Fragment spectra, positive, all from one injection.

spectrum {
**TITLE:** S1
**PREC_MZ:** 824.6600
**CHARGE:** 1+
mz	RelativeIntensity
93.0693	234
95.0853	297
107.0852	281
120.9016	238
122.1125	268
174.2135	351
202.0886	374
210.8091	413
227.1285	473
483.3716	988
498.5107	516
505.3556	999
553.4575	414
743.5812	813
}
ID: Tentative composition C48H90NO9+. This scan alone may not settle the call. Elutes at 344 s. Energy setting: 35.

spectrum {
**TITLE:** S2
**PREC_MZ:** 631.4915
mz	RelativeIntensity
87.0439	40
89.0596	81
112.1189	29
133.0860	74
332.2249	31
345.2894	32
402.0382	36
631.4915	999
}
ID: Tentative composition C37H68NaO6+. This ion alone may not settle the call. Elutes at 344 s. Energy setting: 35.
Fragment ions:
- 87.0439 C4H7O2+
- 631.4915 C37H68NaO6+ precursor

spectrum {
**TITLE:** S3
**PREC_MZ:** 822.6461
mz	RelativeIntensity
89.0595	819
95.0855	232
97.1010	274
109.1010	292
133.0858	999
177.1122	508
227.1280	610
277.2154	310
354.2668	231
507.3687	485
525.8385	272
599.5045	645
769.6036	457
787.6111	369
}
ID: Low-mass fragments fit 133.0858 C6H13O3+, 109.1010 C8H13+, 97.1010 C7H13+, 95.0855 C7H11+, 89.0595 C4H9O2+. The spectrum may be mixed. Elutes at 344 s. Energy setting: 35.

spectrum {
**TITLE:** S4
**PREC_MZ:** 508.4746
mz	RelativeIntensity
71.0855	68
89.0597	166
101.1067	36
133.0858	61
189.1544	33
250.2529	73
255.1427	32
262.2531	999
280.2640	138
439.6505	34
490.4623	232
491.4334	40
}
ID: Likely the lipid Cer 32:2;O2 (C32H61NO3, [M+H]+). The spectrum may be mixed. Elutes at 344 s. Energy setting: 35.
Fragment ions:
- 71.0855 C5H11+
- 250.2529 C17H32N+
- 262.2531 C18H32N+
- 280.2640 C18H34NO+
- 490.4623 C32H60NO2+ (loss of H2O)

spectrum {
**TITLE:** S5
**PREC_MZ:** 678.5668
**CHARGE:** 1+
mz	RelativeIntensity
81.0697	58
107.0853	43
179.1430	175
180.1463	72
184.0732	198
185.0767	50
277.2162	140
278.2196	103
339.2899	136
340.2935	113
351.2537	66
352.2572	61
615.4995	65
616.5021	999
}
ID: Tentative composition C41H76NO6+. This scan alone may not settle the call. Elutes at 344 s. Energy setting: 35.

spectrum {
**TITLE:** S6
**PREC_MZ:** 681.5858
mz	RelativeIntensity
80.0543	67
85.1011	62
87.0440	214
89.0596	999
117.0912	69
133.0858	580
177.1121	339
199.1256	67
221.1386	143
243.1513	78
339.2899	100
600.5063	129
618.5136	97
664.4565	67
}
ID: Tentative composition C41H78NO6+. The spectrum may be mixed. Elutes at 344 s. Energy setting: 35.

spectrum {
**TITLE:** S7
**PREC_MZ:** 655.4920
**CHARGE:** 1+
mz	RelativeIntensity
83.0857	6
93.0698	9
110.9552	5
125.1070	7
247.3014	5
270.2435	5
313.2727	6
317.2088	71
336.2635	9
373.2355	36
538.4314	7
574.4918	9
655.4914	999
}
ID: Tentative composition C39H68NaO6+. Elutes at 345 s. Energy setting: 35.
Fragment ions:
- 83.0857 C6H11+
- 93.0698 C7H9+
- 313.2727 C19H37O3+
- 317.2088 C18H30NaO3+
- 373.2355 C21H34NaO4+
- 655.4914 C39H68NaO6+ precursor

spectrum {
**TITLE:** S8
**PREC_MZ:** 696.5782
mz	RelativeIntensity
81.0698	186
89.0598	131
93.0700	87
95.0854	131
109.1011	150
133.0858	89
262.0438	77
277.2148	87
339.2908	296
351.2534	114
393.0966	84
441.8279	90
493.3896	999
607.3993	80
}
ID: Tentative composition C41H78NO7+. Elutes at 345 s. Energy setting: 35.
Fragment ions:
- 81.0698 C6H9+
- 93.0700 C7H9+
- 95.0854 C7H11+
- 109.1011 C8H13+
- 339.2908 C24H37N+•
- 351.2534 C21H35O4+
- 493.3896 C30H53O5+

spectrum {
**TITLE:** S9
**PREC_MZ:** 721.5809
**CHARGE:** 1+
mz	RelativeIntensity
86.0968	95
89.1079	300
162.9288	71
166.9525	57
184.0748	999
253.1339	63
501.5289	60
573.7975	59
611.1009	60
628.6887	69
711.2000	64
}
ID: Low-mass fragments fit 89.1079 C4H13N2+, 86.0968 C5H12N+. Elutes at 345 s. Energy setting: 35.

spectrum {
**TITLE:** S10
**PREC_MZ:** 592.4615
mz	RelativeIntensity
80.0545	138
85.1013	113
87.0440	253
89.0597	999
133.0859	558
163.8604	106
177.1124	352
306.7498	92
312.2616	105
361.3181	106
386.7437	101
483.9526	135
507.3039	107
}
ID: Low-mass fragments fit 133.0859 C6H13O3+, 89.0597 C4H9O2+, 87.0440 C4H7O2+, 85.1013 C6H13+. The spectrum may be mixed. Elutes at 346 s. Energy setting: 35.

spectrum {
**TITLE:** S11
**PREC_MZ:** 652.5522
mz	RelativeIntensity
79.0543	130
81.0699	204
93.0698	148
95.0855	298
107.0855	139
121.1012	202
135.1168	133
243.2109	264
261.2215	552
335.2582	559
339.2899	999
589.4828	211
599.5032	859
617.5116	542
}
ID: Tentative composition C39H74NO6+. Elutes at 346 s. Energy setting: 35.
Fragment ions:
- 79.0543 C6H7+
- 81.0699 C6H9+
- 93.0698 C7H9+
- 95.0855 C7H11+
- 107.0855 C8H11+
- 121.1012 C9H13+
- 135.1168 C10H15+
- 243.2109 C18H27+
- 261.2215 C18H29O+
- 335.2582 C21H35O3+
- 339.2899 C21H39O3+
- 589.4828 C37H65O5+ (loss of C2H9NO)
- 599.5032 C39H67O4+ (loss of 2 H2O + NH3)
- 617.5116 C39H69O5+ (loss of H2O + NH3)

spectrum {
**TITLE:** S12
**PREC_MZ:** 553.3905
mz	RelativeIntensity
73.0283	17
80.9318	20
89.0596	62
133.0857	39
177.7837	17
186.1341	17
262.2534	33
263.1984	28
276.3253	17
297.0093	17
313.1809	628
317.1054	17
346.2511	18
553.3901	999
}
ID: [M+Na]+ of C30H58O5S; probably CCCCCCCCCCCCOC(=O)CCSCCC(=O)OCCCCCCC(O)CCCCC or a near isomer. This ion alone may not settle the call. Elutes at 346 s. Energy setting: 35.
Fragment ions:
- 263.1984 C15H28NaO2+
- 313.1809 C15H30NaO3S+
- 553.3901 C30H58NaO5S+ precursor

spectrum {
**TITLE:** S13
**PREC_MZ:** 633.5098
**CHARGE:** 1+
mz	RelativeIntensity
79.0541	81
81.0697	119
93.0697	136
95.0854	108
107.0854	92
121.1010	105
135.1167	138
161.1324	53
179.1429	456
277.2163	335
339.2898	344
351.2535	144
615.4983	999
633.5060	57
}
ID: Tentative composition C39H69O6+. Elutes at 346 s. Energy setting: 35.
Fragment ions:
- 79.0541 C6H7+
- 81.0697 C6H9+
- 93.0697 C7H9+
- 95.0854 C7H11+
- 107.0854 C8H11+
- 121.1010 C9H13+
- 135.1167 C10H15+
- 161.1324 C12H17+
- 179.1429 C12H19O+
- 277.2163 C18H29O2+
- 339.2898 C21H39O3+
- 351.2535 C21H35O4+
- 615.4983 C39H67O5+ (loss of H2O)
- 633.5060 C39H69O6+ precursor

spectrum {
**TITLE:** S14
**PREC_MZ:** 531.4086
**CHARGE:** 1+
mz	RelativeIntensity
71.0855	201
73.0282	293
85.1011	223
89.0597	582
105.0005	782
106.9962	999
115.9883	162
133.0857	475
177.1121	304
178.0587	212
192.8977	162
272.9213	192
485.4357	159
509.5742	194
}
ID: Tentative composition C30H59O5S+. Elutes at 346 s. Energy setting: 35.
Fragment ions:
- 71.0855 C5H11+
- 73.0282 C3H5O2+
- 85.1011 C6H13+
- 105.0005 C3H5O2S+

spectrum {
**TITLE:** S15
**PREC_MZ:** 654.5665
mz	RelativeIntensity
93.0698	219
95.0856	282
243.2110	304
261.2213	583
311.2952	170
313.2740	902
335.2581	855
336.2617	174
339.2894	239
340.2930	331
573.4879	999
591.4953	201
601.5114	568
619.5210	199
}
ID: Likely formula C39H72O6 ([M+NH4]+, ion C39H76NO6+). Elutes at 346 s. Energy setting: 35.
Fragment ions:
- 93.0698 C7H9+
- 95.0856 C7H11+
- 243.2110 C18H27+
- 261.2213 C18H29O+
- 311.2952 C20H39O2+
- 313.2740 C19H37O3+
- 335.2581 C21H35O3+
- 339.2894 C21H39O3+
- 573.4879 C37H65O4+ (loss of C2H11NO2)

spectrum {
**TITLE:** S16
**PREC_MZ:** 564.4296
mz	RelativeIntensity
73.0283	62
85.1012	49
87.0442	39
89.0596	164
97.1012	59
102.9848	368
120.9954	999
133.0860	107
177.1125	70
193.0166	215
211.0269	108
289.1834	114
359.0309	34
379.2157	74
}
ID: Likely formula C30H58O6S ([M+NH4]+, ion C30H62NO6S+). Elutes at 346 s. Energy setting: 35.
Fragment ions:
- 73.0283 C3H5O2+
- 85.1012 C6H13+
- 97.1012 C7H13+
- 102.9848 C3H3O2S+
- 120.9954 C3H5O3S+
- 193.0166 C6H9O5S+
- 211.0269 C6H11O6S+
- 289.1834 C15H29O3S+
- 379.2157 C18H35O6S+
Chance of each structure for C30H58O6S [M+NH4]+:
- Propanoic acid, 3,3'-sulfonylbis-, didodecyl ester, CCCCCCCCCCCCOC(=O)CCS(=O)(=O)CCC(=O)OCCCCCCCCCCCC, p=0.46
- not listed, p=0.54

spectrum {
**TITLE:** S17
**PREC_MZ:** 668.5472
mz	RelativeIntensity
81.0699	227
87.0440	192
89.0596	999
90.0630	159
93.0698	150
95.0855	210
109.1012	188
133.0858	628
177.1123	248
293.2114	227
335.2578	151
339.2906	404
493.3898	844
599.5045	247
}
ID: Tentative composition C39H74NO7+. The spectrum may be mixed. Elutes at 346 s. Energy setting: 35.
Fragment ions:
- 81.0699 C6H9+
- 87.0440 C4H7O2+
- 93.0698 C7H9+
- 95.0855 C7H11+
- 109.1012 C8H13+
- 293.2114 C18H29O3+
- 335.2578 C21H35O3+
- 339.2906 C24H37N+•
- 493.3898 C30H53O5+

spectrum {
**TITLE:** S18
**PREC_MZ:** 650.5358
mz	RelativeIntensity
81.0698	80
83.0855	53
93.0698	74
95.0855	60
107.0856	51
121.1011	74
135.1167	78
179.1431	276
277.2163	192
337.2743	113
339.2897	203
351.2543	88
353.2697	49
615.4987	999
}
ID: Tentative composition C39H72NO6+. Elutes at 347 s. Energy setting: 35.
Fragment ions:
- 81.0698 C6H9+
- 83.0855 C6H11+
- 93.0698 C7H9+
- 95.0855 C7H11+
- 107.0856 C8H11+
- 121.1011 C9H13+
- 135.1167 C10H15+
- 179.1431 C12H19O+
- 277.2163 C18H29O2+
- 337.2743 C21H37O3+
- 339.2897 C21H39O3+
- 353.2697 C21H37O4+
- 615.4987 C39H67O5+ (loss of H2O + NH3)

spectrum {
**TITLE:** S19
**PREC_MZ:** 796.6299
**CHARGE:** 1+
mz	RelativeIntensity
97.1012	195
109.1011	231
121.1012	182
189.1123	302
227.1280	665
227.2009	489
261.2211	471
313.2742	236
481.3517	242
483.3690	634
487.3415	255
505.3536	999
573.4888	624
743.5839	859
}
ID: Tentative composition C46H86NO9+. Elutes at 347 s. Energy setting: 35.
Fragment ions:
- 97.1012 C7H13+
- 109.1011 C8H13+
- 121.1012 C9H13+
- 189.1123 C9H17O4+
- 227.1280 C12H19O4+
- 227.2009 C14H27O2+
- 261.2211 C18H29O+
- 313.2742 C19H37O3+
- 481.3517 C28H49O6+
- 483.3690 C28H51O6+
- 573.4888 C37H65O4+
- 743.5839 C46H79O7+ (loss of 2 H2O + NH3)

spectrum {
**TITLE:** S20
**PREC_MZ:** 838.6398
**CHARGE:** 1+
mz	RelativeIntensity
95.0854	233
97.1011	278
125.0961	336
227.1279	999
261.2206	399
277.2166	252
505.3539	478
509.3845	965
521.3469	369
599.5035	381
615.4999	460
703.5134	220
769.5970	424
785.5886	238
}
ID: Tentative composition C48H88NO10+. Elutes at 347 s. Energy setting: 35.
Fragment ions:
- 95.0854 C7H11+
- 97.1011 C7H13+
- 125.0961 C8H13O+
- 227.1279 C12H19O4+
- 261.2206 C18H29O+
- 277.2166 C18H29O2+
- 505.3539 C30H49O6+
- 509.3845 C30H53O6+
- 521.3469 C30H49O7+
- 599.5035 C39H67O4+
- 615.4999 C39H67O5+

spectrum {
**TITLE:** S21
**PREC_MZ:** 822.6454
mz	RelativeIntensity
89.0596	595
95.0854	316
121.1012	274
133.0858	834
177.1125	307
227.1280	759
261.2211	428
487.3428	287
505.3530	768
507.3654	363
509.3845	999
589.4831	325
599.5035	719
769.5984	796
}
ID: Tentative composition C48H88NO9+. The spectrum may be mixed. Elutes at 347 s. Energy setting: 35.
Fragment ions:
- 95.0854 C7H11+
- 121.1012 C9H13+
- 227.1280 C12H19O4+
- 261.2211 C18H29O+
- 505.3530 C30H49O6+
- 509.3845 C30H53O6+
- 589.4831 C37H65O5+
- 599.5035 C39H67O4+
- 769.5984 C48H81O7+ (loss of 2 H2O + NH3)

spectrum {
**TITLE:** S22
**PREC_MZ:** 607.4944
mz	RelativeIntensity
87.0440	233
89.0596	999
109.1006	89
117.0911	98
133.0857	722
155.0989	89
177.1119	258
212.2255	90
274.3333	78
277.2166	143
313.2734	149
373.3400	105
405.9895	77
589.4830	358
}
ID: Tentative composition C37H67O6+. The spectrum may be mixed. Elutes at 348 s. Energy setting: 35.
Fragment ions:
- 87.0440 C4H7O2+
- 109.1006 C8H13+
- 117.0911 C6H13O2+
- 277.2166 C18H29O2+
- 313.2734 C19H37O3+
- 589.4830 C37H65O5+ (loss of H2O)

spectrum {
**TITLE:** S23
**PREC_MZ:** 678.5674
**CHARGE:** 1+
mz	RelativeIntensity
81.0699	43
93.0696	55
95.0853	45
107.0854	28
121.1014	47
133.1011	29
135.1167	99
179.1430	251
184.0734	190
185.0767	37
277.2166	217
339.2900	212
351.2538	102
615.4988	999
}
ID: Tentative composition C41H76NO6+. Elutes at 348 s. Energy setting: 35.
Fragment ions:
- 81.0699 C6H9+
- 93.0696 C7H9+
- 95.0853 C7H11+
- 121.1014 C9H13+
- 135.1167 C10H15+
- 179.1430 C12H19O+
- 184.0734 C9H12O4+•
- 277.2166 C18H29O2+
- 339.2900 C21H39O3+
- 351.2538 C21H35O4+
- 615.4988 C39H67O5+ (loss of C2H9NO)

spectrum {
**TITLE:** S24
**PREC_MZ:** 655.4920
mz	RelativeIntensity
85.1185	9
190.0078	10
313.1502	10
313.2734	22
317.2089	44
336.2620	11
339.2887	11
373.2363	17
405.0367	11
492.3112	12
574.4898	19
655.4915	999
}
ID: Tentative composition C39H68NaO6+. Elutes at 348 s. Energy setting: 35.
Fragment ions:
- 313.2734 C19H37O3+
- 317.2089 C18H30NaO3+
- 339.2887 C21H39O3+
- 373.2363 C23H33O4+
- 655.4915 C39H68NaO6+ precursor

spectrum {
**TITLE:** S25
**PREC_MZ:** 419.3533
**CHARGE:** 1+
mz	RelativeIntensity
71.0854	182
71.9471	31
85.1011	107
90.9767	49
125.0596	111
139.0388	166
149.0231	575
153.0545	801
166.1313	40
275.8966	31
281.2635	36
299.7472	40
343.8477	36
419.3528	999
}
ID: Likely formula C27H46O3 ([M+H]+, ion C27H47O3+). This scan alone may not settle the call. Elutes at 349 s. Energy setting: 35.
Fragment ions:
- 71.0854 C5H11+
- 85.1011 C6H13+
- 125.0596 C7H9O2+
- 139.0388 C7H7O3+
- 153.0545 C8H9O3+
- 419.3528 C27H47O3+ precursor
Chance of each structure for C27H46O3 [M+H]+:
- CCCCCCCCCCCCCCCCCCCCC1=CC(=O)C=C(OC)C1=O (in silico), p=0.07
- COc1c(O)cc(O)cc1CCC(C)CCCC(C)CCCC(C)CCC=C(C)C, p=0.03
- not listed, p=0.90

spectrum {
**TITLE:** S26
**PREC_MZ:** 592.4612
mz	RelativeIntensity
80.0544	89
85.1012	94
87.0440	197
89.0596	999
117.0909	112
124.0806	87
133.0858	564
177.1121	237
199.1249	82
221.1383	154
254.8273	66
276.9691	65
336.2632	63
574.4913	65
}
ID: Low-mass fragments fit 133.0858 C6H13O3+, 117.0909 C6H13O2+, 89.0596 C4H9O2+, 87.0440 C4H7O2+, 85.1012 C6H13+. The spectrum may be mixed. Elutes at 349 s. Energy setting: 35.

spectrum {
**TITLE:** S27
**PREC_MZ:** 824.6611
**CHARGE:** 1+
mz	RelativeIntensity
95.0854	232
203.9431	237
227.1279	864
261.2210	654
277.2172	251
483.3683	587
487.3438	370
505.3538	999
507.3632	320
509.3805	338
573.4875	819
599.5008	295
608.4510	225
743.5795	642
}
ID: Tentative composition C48H90NO9+. This scan alone may not settle the call. Elutes at 349 s. Energy setting: 35.
Fragment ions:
- 95.0854 C7H11+
- 227.1279 C12H19O4+
- 261.2210 C18H29O+
- 483.3683 C28H51O6+
- 573.4875 C37H65O4+
- 608.4510 C35H62NO7+
- 743.5795 C46H79O7+ (loss of C2H11NO2)

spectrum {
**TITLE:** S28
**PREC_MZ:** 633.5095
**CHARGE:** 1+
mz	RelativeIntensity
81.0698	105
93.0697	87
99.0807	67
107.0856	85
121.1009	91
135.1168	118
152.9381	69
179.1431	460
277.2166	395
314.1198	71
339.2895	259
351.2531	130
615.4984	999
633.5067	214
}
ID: Tentative composition C39H69O6+. Elutes at 350 s. Energy setting: 35.
Fragment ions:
- 81.0698 C6H9+
- 93.0697 C7H9+
- 99.0807 C6H11O+
- 107.0856 C8H11+
- 121.1009 C9H13+
- 135.1168 C10H15+
- 179.1431 C12H19O+
- 277.2166 C18H29O2+
- 339.2895 C21H39O3+
- 351.2531 C21H35O4+
- 615.4984 C39H67O5+ (loss of H2O)
- 633.5067 C39H69O6+ precursor

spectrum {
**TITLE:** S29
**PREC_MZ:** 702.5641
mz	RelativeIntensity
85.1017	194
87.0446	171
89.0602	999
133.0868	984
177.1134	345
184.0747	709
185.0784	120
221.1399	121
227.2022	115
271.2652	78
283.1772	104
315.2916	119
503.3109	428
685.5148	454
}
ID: Low-mass fragments fit 89.0602 C4H9O2+, 87.0446 C4H7O2+, 85.1017 C6H13+. The spectrum may be mixed. Elutes at 350 s. Energy setting: 35.

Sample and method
Source: Homo sapiens
Acquired on: Obitrap ID-X Tribrid
This injection: decomposition stage: Fresh; clinical group: deceased body donor; method: reversed-phase C18, positive ESI, lipidomics; time: 2-10 days (fresh, pre-placement); material: tibial bone
Title: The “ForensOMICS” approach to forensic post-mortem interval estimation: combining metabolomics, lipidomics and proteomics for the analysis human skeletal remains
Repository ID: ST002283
